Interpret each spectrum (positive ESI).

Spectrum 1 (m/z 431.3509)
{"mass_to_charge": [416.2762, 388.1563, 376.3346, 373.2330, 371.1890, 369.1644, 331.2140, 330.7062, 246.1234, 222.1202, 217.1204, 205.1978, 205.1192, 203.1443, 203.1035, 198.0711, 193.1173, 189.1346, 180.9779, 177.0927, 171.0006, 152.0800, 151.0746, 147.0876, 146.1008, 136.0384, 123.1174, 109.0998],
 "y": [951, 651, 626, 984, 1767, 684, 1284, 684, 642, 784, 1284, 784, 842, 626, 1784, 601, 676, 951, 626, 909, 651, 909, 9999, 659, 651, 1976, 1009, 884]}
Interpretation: Tentative composition C28H47O3+. Confidence 0.80. RT = 10.8 min.
Peak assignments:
  217.1204: C14H17O2+
  151.0746: C9H11O2+
  123.1174: C9H15+
  109.0998: C8H13+

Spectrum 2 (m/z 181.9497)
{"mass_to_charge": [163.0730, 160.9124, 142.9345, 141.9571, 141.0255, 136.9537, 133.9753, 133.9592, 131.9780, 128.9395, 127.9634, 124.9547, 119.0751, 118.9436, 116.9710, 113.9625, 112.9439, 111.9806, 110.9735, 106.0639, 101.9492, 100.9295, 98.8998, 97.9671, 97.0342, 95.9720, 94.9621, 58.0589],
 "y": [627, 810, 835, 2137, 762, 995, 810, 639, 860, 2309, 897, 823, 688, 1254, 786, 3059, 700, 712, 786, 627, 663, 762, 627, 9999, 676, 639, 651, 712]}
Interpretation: Likely inorganic or metal-containing ion. Confidence 0.80. RT = 17.0 min

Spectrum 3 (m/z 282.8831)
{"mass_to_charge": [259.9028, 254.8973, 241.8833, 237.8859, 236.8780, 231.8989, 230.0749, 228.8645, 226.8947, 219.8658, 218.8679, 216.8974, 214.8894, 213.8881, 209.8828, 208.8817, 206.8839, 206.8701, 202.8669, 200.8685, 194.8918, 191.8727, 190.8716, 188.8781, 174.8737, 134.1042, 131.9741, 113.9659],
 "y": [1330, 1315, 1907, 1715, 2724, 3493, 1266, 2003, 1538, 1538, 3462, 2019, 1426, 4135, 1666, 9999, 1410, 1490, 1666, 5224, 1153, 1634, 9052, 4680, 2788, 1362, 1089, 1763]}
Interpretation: Likely inorganic or metal-containing ion. Confidence 0.80. RT = 16.5 min

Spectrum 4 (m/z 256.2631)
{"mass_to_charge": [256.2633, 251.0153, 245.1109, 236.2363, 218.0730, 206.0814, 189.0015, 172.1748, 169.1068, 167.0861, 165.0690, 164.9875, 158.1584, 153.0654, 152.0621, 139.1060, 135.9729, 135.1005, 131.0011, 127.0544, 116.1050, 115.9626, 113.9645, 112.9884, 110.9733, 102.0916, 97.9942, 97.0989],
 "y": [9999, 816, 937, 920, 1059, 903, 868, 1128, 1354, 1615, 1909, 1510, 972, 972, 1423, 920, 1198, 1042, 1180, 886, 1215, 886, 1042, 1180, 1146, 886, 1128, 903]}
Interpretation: Ion C16H34NO+, likely [M+H]+ of C16H33NO; structure open. Much of the strong signal is not assigned to this ion. RT = 11.3 min

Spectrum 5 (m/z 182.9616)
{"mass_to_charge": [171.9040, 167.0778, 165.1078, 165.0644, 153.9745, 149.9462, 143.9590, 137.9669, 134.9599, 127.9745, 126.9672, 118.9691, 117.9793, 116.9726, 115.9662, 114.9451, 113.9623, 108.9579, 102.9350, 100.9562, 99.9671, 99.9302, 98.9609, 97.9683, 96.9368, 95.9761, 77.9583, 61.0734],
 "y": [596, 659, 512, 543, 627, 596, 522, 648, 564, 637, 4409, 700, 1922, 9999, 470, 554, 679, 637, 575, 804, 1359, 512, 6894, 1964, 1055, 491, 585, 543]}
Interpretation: Likely inorganic or metal-containing ion. Confidence 0.80. RT = 16.3 min

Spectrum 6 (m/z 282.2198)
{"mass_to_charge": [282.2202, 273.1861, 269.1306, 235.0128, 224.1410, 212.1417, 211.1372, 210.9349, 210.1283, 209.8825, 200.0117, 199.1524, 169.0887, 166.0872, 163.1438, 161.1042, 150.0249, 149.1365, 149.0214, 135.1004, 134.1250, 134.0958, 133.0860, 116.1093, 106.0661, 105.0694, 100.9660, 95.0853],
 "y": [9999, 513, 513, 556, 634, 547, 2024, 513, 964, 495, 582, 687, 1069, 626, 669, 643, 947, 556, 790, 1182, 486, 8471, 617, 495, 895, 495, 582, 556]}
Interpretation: [M+H]+ of C20H27N; a weak lead is DBDPA, CC(C)(C)c1ccc(Nc2ccc(C(C)(C)C)cc2)cc1 or something close to it. A better scan would help confirm this. Confidence 0.52. RT = 12.2 min.
Ranked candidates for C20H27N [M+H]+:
  DBDPA, CC(C)(C)c1ccc(Nc2ccc(C(C)(C)C)cc2)cc1 42%
  N-phenyl-4-(2,4,4-trimethylpentan-2-yl)aniline, CC(C)(C)CC(C)(C)c1ccc(Nc2ccccc2)cc1 19%
  not listed 39%
Peak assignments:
  282.2202: C20H28N+ precursor
  224.1410: C16H18N+
  210.1283: C15H16N+
  169.0887: C12H11N+•
  134.0958: C9H12N+
  105.0694: C8H9+
  95.0853: C7H11+

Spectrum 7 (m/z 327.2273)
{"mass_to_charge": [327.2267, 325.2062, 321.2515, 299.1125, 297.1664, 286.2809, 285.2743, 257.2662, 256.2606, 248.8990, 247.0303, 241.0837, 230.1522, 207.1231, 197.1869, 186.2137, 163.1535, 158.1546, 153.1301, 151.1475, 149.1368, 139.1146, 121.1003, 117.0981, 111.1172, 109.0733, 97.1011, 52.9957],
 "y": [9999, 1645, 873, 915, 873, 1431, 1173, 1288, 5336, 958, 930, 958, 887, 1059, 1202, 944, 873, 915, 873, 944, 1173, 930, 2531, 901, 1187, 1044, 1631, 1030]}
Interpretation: Fragments with one fitting formula: 163.1535 C6H19N4O+, 151.1475 C11H19+, 121.1003 C9H13+, 111.1172 C8H15+, 97.1011 C7H13+. Formula: undetermined. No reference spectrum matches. RT = 13.2 min

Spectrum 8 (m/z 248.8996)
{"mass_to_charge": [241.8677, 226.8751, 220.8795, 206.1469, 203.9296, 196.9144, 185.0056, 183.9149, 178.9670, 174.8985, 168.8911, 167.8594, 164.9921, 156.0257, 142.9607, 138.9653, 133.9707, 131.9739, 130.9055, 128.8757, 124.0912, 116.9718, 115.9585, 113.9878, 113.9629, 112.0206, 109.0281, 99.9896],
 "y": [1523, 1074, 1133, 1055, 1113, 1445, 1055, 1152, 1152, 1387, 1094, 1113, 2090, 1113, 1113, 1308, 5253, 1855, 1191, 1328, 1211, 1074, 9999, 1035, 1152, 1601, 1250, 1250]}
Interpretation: Likely inorganic or metal-containing ion. A better scan would help confirm this. Confidence 0.78. RT = 16.6 min

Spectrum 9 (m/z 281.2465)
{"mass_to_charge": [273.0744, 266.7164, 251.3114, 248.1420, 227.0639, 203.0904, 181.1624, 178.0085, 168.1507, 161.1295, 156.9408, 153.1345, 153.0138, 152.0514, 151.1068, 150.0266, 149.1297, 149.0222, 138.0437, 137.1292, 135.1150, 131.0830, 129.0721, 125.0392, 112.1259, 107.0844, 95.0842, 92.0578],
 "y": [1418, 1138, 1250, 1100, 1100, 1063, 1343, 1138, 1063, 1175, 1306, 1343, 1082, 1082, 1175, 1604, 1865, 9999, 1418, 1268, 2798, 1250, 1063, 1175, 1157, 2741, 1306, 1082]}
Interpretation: Tentative composition C18H33O2+. Much of the strong signal is not assigned to this ion. RT = 10.5 min

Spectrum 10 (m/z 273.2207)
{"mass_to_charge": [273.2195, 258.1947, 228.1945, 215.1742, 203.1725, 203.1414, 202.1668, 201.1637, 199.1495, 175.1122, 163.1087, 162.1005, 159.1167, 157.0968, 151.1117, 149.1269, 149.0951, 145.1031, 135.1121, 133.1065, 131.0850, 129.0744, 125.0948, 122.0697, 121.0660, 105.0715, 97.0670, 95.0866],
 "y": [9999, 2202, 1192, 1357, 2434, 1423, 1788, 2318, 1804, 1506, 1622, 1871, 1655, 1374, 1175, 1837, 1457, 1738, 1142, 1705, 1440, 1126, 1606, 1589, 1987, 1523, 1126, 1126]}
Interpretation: Composition C19H29O+; not identified further. Much of the strong signal is not assigned to this ion. RT = 11.7 min

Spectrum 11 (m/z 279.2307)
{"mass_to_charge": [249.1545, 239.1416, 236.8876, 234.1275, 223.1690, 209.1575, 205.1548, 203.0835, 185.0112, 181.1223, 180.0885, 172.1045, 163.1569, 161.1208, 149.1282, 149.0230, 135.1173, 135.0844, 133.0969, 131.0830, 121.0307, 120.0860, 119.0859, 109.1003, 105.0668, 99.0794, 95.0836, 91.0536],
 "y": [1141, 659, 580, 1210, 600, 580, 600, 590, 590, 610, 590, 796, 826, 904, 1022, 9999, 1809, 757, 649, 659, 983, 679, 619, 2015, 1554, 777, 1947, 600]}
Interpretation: Tentative composition C18H31O2+. Much of the strong signal is not assigned to this ion. RT = 11.1 min

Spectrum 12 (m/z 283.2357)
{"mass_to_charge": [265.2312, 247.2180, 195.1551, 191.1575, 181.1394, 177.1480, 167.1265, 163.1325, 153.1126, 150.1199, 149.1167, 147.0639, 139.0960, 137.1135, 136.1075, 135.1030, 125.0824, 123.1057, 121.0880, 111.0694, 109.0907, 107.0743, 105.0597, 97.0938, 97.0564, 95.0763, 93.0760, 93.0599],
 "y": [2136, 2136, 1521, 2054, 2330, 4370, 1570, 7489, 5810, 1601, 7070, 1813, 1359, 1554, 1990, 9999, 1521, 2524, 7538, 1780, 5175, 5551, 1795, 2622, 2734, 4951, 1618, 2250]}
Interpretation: Formula: undetermined. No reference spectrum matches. RT = 10.2 min

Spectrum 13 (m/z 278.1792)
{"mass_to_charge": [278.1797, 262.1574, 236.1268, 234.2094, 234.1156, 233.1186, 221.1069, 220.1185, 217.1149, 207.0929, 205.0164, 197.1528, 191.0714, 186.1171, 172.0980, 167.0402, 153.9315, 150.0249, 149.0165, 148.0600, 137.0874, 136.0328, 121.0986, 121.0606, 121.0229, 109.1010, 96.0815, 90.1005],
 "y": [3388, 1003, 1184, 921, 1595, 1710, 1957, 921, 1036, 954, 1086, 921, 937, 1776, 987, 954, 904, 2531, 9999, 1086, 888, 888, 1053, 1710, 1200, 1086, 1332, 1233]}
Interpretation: Formula: undetermined. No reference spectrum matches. RT = 13.0 min

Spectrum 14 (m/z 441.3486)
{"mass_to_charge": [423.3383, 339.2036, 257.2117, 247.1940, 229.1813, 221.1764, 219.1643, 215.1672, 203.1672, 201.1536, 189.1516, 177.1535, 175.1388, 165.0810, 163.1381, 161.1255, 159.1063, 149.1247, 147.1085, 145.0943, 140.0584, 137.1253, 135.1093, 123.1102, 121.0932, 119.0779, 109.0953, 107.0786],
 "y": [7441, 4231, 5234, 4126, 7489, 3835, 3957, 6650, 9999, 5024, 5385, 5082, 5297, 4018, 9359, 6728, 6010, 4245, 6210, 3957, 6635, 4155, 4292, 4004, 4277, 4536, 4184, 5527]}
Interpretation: Losses from the precursor: H2O to 423.3383. Formula: undetermined. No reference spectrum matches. RT = 10.4 min

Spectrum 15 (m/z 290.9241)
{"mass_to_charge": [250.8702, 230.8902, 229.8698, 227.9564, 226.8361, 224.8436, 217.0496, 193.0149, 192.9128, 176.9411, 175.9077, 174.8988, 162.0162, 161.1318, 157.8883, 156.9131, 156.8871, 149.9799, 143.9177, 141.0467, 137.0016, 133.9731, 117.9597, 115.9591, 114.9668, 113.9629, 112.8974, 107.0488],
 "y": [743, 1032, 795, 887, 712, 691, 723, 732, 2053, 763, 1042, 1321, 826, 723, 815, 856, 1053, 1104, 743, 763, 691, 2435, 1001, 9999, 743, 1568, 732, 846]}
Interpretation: Likely inorganic or metal-containing ion. Confidence 0.80. RT = 16.8 min

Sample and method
Species: Homo sapiens
Instrument: maXis
Preparation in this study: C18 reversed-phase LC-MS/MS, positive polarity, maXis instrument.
Run details: clinical group: inflammatory bowel disease; method: C18 LC-MS/MS, positive mode, maXis; material: stool
Data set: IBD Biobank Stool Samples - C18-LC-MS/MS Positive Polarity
